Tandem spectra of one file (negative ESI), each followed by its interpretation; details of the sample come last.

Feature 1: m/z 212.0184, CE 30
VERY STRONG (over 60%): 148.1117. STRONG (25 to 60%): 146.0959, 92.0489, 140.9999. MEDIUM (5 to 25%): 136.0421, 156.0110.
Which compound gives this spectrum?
Unassigned. The spectrum may be mixed. Observed at 10.2 min.

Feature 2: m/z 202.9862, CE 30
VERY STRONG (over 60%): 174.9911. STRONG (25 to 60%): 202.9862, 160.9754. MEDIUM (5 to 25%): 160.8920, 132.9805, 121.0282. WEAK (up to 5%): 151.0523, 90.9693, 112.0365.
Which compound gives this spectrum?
Losses from the precursor: CO to 174.9911, C2H2O to 160.9754. Formula candidates: C3H9O6P2- (66% of fragment height). Observed at 10.2 min.

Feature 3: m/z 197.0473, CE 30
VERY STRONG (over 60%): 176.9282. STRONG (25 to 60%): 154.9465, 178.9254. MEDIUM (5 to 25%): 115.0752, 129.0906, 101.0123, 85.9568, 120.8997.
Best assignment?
Reads as inorganic or metal-containing ion. This scan alone may not settle the call. (p = 0.78). Observed at 10.2 min.

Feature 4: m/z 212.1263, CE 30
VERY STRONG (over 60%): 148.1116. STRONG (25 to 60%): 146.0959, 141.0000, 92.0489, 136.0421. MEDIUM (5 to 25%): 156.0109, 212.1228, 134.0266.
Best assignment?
No confident match or formula. The spectrum may be mixed. Observed at 10.2 min.

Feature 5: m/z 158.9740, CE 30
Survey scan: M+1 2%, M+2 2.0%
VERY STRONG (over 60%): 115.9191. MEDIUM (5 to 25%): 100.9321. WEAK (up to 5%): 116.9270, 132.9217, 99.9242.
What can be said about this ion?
Reads as inorganic or metal-containing ion. (p = 0.80). Observed at 10.2 min.

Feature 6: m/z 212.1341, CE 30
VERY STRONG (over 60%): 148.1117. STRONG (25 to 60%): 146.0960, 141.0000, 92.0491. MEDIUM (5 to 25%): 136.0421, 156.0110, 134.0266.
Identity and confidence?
No annotation. The spectrum may be mixed. Observed at 10.2 min.

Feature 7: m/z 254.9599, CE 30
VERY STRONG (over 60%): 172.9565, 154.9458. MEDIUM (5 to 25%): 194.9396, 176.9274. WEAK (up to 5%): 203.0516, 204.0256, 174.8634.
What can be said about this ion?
Reads as inorganic or metal-containing ion. (p = 0.80) The spectrum may be mixed. Observed at 10.2 min.

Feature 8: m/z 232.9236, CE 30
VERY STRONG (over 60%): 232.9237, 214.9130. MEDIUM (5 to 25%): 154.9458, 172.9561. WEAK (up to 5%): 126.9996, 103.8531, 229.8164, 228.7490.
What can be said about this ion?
Reads as inorganic or metal-containing ion. (p = 0.80). Observed at 10.2 min.

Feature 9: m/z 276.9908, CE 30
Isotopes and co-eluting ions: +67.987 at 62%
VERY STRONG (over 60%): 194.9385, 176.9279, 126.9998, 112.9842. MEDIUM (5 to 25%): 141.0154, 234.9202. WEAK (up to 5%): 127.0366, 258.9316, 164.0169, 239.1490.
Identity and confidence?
Reads as inorganic or metal-containing ion. (p = 0.80). Observed at 10.2 min.

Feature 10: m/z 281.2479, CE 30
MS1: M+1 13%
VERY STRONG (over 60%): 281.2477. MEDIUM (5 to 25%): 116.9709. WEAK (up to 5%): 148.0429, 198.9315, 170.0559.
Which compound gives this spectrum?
Ion formula C18H33O2-; adduct and structure open. Observed at 10.2 min.

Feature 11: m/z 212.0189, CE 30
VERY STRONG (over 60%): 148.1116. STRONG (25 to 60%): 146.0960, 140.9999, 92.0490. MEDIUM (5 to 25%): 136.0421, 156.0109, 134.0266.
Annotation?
No annotation. The spectrum may be mixed. Observed at 10.2 min.

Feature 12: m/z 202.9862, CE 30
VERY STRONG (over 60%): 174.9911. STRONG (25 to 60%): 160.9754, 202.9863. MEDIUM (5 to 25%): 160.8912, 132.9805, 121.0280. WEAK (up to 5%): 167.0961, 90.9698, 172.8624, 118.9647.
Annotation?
Losses from the precursor: CO to 174.9911, C2H2O to 160.9754. Formula candidates: C3H9O6P2- (54% of fragment height). Observed at 10.2 min.

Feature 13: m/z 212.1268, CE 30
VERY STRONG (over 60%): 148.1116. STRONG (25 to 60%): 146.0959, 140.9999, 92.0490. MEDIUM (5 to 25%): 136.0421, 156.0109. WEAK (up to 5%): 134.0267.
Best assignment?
Unknown. The spectrum may be mixed. Observed at 10.2 min.

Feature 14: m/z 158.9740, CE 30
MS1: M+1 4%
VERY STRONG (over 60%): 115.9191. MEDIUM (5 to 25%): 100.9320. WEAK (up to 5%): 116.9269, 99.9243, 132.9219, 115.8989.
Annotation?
Reads as inorganic or metal-containing ion. (p = 0.80). Observed at 10.2 min.

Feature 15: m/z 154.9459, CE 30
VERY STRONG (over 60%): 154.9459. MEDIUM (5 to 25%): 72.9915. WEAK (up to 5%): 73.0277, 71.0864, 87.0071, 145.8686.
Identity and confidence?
No confident match or formula. Observed at 10.2 min.

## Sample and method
Sample origin: Homo sapiens
Acquired on: Thermo Q Exactive Plus Orbitrap
Material: jejunum lumen supernatant
Method: CSH, negative mode
Time: time point 11
Sample metadata: factor: Time point 11
Study: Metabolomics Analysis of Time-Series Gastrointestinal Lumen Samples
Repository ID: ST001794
